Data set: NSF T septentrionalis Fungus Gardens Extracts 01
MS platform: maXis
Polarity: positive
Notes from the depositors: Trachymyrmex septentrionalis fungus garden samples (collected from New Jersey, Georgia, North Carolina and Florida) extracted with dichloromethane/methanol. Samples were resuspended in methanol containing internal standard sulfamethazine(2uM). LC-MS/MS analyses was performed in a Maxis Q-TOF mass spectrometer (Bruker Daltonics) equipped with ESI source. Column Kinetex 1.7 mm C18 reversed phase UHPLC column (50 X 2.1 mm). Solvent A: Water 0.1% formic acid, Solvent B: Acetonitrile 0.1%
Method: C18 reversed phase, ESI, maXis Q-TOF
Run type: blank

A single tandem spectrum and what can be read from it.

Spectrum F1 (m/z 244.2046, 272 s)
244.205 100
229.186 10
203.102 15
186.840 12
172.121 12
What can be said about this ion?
Ion formula probably C17H26N+. This scan alone may not settle the call.
